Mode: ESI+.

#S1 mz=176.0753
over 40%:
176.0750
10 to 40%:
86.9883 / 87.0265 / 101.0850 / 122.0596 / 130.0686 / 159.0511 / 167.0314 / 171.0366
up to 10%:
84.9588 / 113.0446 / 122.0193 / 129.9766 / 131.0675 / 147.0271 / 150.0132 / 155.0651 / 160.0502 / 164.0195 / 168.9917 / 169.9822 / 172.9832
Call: The ion is C7H14NO2S+. This scan alone may not settle the call. Retention 1.6 min.

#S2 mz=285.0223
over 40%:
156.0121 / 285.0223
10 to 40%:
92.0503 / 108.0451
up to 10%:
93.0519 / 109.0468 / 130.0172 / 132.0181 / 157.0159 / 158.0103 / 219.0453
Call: Tentatively Sulfachloropyridazine, Nc1ccc(S(=O)(=O)Nc2ccc(Cl)nn2)cc1 (C10H9ClN4O2S, [M+H]+). (p = 0.61). Retention 2.1 min.
Assigned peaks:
- m/z 92.0503 C6H6N+ loss of C4H4ClN3O2S
- m/z 108.0451 C6H6NO+ loss of C4H4ClN3OS
- m/z 156.0121 C6H6NO2S+ loss of C4H4ClN3
- m/z 285.0223 C10H10ClN4O2S+ (precursor)
Chance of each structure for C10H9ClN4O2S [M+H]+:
- 0.61 Sulfachloropyridazine, Nc1ccc(S(=O)(=O)Nc2ccc(Cl)nn2)cc1
- 0.04 Sulfaclozine, Nc1ccc(S(=O)(=O)Nc2cncc(Cl)n2)cc1
- 0.35 none of these

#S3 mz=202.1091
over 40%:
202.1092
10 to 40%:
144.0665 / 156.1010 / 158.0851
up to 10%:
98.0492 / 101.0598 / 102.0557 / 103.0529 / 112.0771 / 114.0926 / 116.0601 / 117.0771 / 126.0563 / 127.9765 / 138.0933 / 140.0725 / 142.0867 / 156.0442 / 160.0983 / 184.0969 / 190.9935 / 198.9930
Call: Ion C9H16NO4+, likely [M+H]+ of C9H15NO4; structure open. Likely class: Carboxylic acids and derivatives. (p = 0.84). Retention 1.9 min.
Assigned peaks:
- m/z 101.0598 C5H9O2+ loss of C4H7NO2
- m/z 102.0557 C4H8NO2+ loss of C5H8O2
- m/z 112.0771 C6H10NO+ loss of C3H6O3
- m/z 114.0926 C6H12NO+ loss of C3H4O3
- m/z 126.0563 C6H8NO2+ loss of C3H8O2
- m/z 138.0933 C8H12NO+ loss of CH2O2 + H2O
- m/z 140.0725 C7H10NO2+ loss of C2H6O2
- m/z 142.0867 C7H12NO2+ loss of C2H4O2
- m/z 144.0665 C6H10NO3+ loss of C3H6O
- m/z 160.0983 C7H14NO3+ loss of C2H2O
- m/z 184.0969 C9H14NO3+ loss of H2O
- m/z 202.1092 C9H16NO4+ (precursor)

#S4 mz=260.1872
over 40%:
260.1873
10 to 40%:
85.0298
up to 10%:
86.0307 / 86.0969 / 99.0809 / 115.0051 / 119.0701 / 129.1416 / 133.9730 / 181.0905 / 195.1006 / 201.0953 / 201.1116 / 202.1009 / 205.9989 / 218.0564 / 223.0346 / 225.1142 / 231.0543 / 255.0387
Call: Tentative composition C13H26NO4+. (p = 0.87). Retention 2.1 min.
Assigned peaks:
- m/z 85.0298 C4H5O2+ loss of C9H21NO2
- m/z 86.0969 C5H12N+ loss of C8H14O4
- m/z 99.0809 C6H11O+ loss of C7H15NO3
- m/z 119.0701 C5H11O3+ loss of C8H15NO
- m/z 260.1873 C13H26NO4+ (precursor)

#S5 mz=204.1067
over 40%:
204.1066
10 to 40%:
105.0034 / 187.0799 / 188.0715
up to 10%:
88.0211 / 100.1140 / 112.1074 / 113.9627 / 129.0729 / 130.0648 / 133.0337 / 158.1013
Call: Ion C9H18NO2S+, likely [M+H]+ of C9H17NO2S; structure open. This scan alone may not settle the call. (p = 0.88). Retention 2.1 min.
Assigned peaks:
- m/z 88.0211 C3H6NS+ loss of C6H12O2
- m/z 100.1140 C6H14N+ loss of C3H4O2S
- m/z 129.0729 C7H13S+ loss of C2H5NO2
- m/z 133.0337 C5H9O2S+ loss of C4H9N
- m/z 158.1013 C8H16NS+ loss of CH2O2
- m/z 187.0799 C9H15O2S+ loss of NH3
- m/z 204.1066 C9H18NO2S+ (precursor)
Chance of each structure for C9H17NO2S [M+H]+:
- 0.20 2-pentyl-1,3-thiazolidine-4-carboxylic acid, CCCCCC1NC(C(=O)O)CS1
- 0.08 2-pentan-2-yl-1,3-thiazolidine-4-carboxylic acid, CCCC(C)C1NC(C(=O)O)CS1
- 0.05 CC(C)CCC1NC(C(=O)O)CS1 (in silico)
- 0.67 none of these

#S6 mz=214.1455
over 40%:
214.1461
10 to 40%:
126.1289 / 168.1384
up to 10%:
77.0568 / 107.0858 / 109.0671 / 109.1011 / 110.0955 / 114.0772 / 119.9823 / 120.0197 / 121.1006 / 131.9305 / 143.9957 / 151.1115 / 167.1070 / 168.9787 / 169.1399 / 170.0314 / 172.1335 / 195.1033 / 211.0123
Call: Ion C11H20NO3+, likely [M+H]+ of C11H19NO3; structure open. (p = 0.70). Retention 2.5 min.
Assigned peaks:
- m/z 107.0858 C8H11+ loss of C3H9NO3
- m/z 109.0671 C7H9O+ loss of C4H11NO2
- m/z 109.1011 C8H13+ loss of C3H7NO3
- m/z 121.1006 C9H13+ loss of C2H7NO3
- m/z 126.1289 C8H16N+ loss of C3H4O3
- m/z 151.1115 C10H15O+ loss of CH5NO2
- m/z 167.1070 C10H15O2+ loss of CH5NO
- m/z 168.1384 C10H18NO+ loss of CH2O2
- m/z 172.1335 C9H18NO2+ loss of C2H2O
- m/z 214.1461 C11H20NO3+ (precursor)

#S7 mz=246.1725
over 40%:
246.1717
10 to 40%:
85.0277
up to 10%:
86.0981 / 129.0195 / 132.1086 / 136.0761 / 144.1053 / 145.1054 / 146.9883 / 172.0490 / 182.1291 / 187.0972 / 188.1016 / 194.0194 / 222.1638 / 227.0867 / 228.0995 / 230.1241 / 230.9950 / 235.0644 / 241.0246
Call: Tentative composition C12H24NO4+. (p = 0.55). Retention 1.8 min.
Assigned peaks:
- m/z 85.0277 C4H5O2+ loss of C8H19NO2
- m/z 86.0981 C5H12N+ loss of C7H12O4
- m/z 129.0195 C5H5O4+ loss of C7H19N
- m/z 187.0972 C9H15O4+ loss of C3H9N
- m/z 246.1717 C12H24NO4+ (precursor)

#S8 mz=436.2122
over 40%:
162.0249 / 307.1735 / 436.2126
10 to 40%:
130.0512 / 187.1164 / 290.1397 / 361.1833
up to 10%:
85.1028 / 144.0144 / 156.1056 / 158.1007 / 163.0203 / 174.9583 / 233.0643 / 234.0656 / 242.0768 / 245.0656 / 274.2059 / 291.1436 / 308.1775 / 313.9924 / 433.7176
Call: Ion C18H34N3O7S+, likely [M+H]+ of C18H33N3O7S; structure open. (p = 0.74). Retention 2.1 min.
Assigned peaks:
- m/z 85.1028 C6H13+
- m/z 130.0512 C5H8NO3+
- m/z 144.0144 CH6NO7+
- m/z 158.1007 C8H16NS+
- m/z 187.1164 C10H19OS+
- m/z 233.0643 C13H13O2S+
- m/z 242.0768 C9H12N3O5+ loss of C9H22O2S
- m/z 290.1397 C16H20NO4+ loss of C2H14N2O3S
- m/z 361.1833 C16H29N2O5S+ loss of C2H5NO2
- m/z 436.2126 C18H34N3O7S+ (precursor)
Chance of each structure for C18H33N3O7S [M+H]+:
- 0.16 Glutamyl-S-(C8H17O)-cysteinylglycine, CCCCCCCC(O)SCC(NC(=O)CCC(N)C(=O)O)C(=O)NCC(=O)O
- 0.06 NC(CCC(=O)NC(CSCCCCCCCCO)C(=O)NCC(=O)O)C(=O)O (in silico)
- 0.03 CCCCCCC(O)CSCC(NC(=O)CCC(N)C(=O)O)C(=O)NCC(=O)O (in silico)
- 0.75 none of these

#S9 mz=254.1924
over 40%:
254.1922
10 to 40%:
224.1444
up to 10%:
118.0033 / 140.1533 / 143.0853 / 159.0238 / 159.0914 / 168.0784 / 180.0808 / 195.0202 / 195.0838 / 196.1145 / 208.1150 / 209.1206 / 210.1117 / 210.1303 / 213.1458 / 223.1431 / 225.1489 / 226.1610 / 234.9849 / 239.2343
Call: Tentative composition C18H24N+. This scan alone may not settle the call. (p = 0.78). Retention 2.5 min.
Assigned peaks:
- m/z 210.1303 C15H16N+ loss of C3H8
- m/z 224.1444 C16H18N+ loss of C2H6
- m/z 254.1922 C18H24N+ (precursor)

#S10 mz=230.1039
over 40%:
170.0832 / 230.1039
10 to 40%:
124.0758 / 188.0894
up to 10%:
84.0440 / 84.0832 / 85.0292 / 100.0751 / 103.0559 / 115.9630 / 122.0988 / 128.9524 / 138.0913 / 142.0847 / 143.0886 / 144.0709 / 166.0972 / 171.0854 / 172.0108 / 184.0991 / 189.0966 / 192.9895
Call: Tentative composition C10H16NO5+. This scan alone may not settle the call. (p = 0.74). Retention 1.9 min.
Assigned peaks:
- m/z 84.0440 C4H6NO+ loss of C6H10O4
- m/z 85.0292 C4H5O2+ loss of C6H11NO3
- m/z 100.0751 C5H10NO+ loss of C5H6O4
- m/z 103.0559 C8H7+ loss of C2H9NO5
- m/z 122.0988 C8H12N+ loss of C2H4O5
- m/z 124.0758 C7H10NO+ loss of C3H6O4
- m/z 138.0913 C8H12NO+ loss of C2H4O4
- m/z 170.0832 C8H12NO3+ loss of C2H4O2
- m/z 184.0991 C9H14NO3+ loss of CH2O2
- m/z 230.1039 C10H16NO5+ (precursor)

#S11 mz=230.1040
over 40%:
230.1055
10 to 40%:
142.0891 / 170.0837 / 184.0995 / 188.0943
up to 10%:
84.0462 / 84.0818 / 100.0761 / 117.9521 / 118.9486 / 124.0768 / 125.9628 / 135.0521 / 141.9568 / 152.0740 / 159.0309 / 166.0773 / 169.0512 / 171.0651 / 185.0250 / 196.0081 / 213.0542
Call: Tentative composition C10H16NO5+. (p = 0.57). Retention 1.8 min.
Assigned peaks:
- m/z 84.0462 C4H6NO+ loss of C6H10O4
- m/z 84.0818 C5H10N+ loss of C5H6O5
- m/z 100.0761 C5H10NO+ loss of C5H6O4
- m/z 124.0768 C7H10NO+ loss of C3H6O4
- m/z 159.0309 C6H7O5+ loss of C4H9N
- m/z 169.0512 C8H9O4+ loss of C2H7NO
- m/z 170.0837 C8H12NO3+ loss of C2H4O2
- m/z 171.0651 C8H11O4+ loss of C2H5NO
- m/z 184.0995 C9H14NO3+ loss of CH2O2
- m/z 188.0943 C8H14NO4+ loss of C2H2O
- m/z 230.1055 C10H16NO5+ (precursor)

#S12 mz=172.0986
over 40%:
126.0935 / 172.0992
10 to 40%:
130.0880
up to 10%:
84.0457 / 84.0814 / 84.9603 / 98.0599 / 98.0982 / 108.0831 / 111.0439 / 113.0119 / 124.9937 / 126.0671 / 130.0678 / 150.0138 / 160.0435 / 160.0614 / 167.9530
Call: Ion C8H14NO3+, likely [M+H]+ of C8H13NO3; structure open. (p = 0.83). Retention 1.9 min.
Assigned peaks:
- m/z 84.0457 C4H6NO+ loss of C4H8O2
- m/z 84.0814 C5H10N+ loss of C3H4O3
- m/z 98.0982 C6H12N+ loss of C2H2O3
- m/z 108.0831 C7H10N+ loss of CH2O2 + H2O
- m/z 111.0439 C6H7O2+ loss of C2H7NO
- m/z 126.0935 C7H12NO+ loss of CH2O2
- m/z 130.0880 C6H12NO2+ loss of C2H2O
- m/z 172.0992 C8H14NO3+ (precursor)

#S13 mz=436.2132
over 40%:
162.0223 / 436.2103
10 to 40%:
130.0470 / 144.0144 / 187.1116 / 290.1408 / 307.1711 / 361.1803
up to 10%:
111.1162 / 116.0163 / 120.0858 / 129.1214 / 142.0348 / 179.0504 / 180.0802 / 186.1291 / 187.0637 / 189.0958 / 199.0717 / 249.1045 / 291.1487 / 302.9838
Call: Ion C18H34N3O7S+, likely [M+H]+ of C18H33N3O7S; structure open. (p = 0.74). Retention 2.1 min.
Assigned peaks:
- m/z 111.1162 C8H15+
- m/z 116.0163 C4H6NOS+
- m/z 120.0858 C5H14NS+
- m/z 142.0348 C2H8NO6+
- m/z 144.0144 CH6NO7+
- m/z 162.0223 C5H8NO3S+
- m/z 180.0802 C5H14N3O2S+
- m/z 186.1291 C13H16N+
- m/z 189.0958 C9H17O2S+
- m/z 199.0717 C8H11N2O4+
- m/z 290.1408 C16H20NO4+ loss of C2H14N2O3S
- m/z 307.1711 C13H27N2O4S+ loss of C5H7NO3
- m/z 361.1803 C16H29N2O5S+ loss of C2H5NO2
- m/z 436.2103 C18H34N3O7S+ (precursor)
Chance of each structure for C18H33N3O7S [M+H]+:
- 0.10 Glutamyl-S-(C8H17O)-cysteinylglycine, CCCCCCCC(O)SCC(NC(=O)CCC(N)C(=O)O)C(=O)NCC(=O)O
- 0.06 CCC(O)CCCCCSCC(NC(=O)CCC(N)C(=O)O)C(=O)NCC(=O)O (in silico)
- 0.05 NC(CCC(=O)NC(CSCCCCCCCCO)C(=O)NCC(=O)O)C(=O)O (in silico)
- 0.79 none of these

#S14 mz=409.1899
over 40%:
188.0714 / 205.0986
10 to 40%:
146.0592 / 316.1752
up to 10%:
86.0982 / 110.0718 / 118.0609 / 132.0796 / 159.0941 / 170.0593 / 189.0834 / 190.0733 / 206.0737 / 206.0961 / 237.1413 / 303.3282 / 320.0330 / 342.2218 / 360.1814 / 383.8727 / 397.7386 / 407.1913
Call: Tentative composition C22H25N4O4+. (p = 0.77). Retention 1.7 min.
Assigned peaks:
- m/z 86.0982 C5H12N+
- m/z 110.0718 C5H8N3+
- m/z 159.0941 C10H11N2+
- m/z 188.0714 C11H10NO2+
- m/z 205.0986 C11H13N2O2+
- m/z 237.1413 C16H17N2+ loss of C6H8N2O4

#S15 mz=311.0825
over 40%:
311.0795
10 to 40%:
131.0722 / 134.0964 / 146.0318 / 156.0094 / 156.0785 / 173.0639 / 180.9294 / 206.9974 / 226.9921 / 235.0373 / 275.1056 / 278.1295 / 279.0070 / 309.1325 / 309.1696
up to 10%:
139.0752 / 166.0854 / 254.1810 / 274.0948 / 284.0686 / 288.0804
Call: Precursor loses HCl to 275.1056. No confident formula. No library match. Retention 2.5 min.

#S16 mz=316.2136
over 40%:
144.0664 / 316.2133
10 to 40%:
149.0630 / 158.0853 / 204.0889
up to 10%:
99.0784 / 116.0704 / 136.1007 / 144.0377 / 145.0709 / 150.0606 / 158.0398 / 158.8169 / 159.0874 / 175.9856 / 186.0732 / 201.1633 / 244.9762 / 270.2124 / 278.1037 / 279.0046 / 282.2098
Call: Ion C16H30NO5+, likely [M+H]+ of C16H29NO5; structure open. This scan alone may not settle the call. (p = 0.75). Retention 2.5 min.
Assigned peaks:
- m/z 116.0704 C5H10NO2+
- m/z 144.0664 C6H10NO3+ loss of C10H20O2
- m/z 204.0889 C8H14NO5+ loss of C8H16
- m/z 316.2133 C16H30NO5+ (precursor)

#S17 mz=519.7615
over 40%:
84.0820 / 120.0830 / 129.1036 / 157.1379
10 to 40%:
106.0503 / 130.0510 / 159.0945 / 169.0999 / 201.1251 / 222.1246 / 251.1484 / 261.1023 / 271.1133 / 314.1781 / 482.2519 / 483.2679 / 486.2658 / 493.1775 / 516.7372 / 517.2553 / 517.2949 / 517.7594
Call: By mass alone: 130.0510 C5H8NO3+, 106.0503 C3H8NO3+, 84.0820 C5H10N+. Often a marker: 84.0820 (lysine or pipecolate immonium); isomers are possible. No confident formula. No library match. Retention 1.8 min.

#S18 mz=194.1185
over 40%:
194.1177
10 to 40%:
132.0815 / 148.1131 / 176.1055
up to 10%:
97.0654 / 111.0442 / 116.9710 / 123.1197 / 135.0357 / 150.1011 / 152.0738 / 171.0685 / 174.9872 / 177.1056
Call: Tentative composition C11H16NO2+. Retention 2.3 min.

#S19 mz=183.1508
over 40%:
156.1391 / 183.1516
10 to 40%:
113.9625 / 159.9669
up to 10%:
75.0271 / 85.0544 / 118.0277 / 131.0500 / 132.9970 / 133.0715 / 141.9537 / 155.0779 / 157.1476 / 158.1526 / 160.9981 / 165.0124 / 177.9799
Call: Ion C10H19N2O+, likely [M+H]+ of C10H18N2O; structure open. (p = 0.88). Retention 2.4 min.
Assigned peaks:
- m/z 156.1391 C9H18NO+ loss of HCN
- m/z 183.1516 C10H19N2O+ (precursor)

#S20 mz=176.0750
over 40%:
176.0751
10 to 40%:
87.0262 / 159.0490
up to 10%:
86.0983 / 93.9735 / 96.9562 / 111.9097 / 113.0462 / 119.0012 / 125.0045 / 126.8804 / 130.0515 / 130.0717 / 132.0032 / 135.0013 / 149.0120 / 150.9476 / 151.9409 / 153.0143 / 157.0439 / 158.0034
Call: The ion is C7H14NO2S+. This scan alone may not settle the call. Retention 1.5 min.

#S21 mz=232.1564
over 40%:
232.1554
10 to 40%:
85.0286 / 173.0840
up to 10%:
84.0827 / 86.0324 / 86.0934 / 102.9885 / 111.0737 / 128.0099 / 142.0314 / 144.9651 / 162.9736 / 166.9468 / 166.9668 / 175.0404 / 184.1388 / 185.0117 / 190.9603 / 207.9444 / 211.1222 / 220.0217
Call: Tentative composition C11H22NO4+. (p = 0.89). Retention 1.6 min.
Assigned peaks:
- m/z 84.0827 C5H10N+ loss of C6H12O4
- m/z 85.0286 C4H5O2+ loss of C7H17NO2
- m/z 232.1554 C11H22NO4+ (precursor)

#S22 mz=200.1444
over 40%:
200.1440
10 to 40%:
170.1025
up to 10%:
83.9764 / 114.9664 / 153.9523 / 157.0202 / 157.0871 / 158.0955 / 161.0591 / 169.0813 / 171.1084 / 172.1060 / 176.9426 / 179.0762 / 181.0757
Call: The ion is C14H18N+. This scan alone may not settle the call. Retention 2.3 min.

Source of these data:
Organism or sample type: Mus musculus
Acquired on: Bruker impact HD (Q-TOF)
Run details: material: fetal brain; time: embryonic day 17.5
Title: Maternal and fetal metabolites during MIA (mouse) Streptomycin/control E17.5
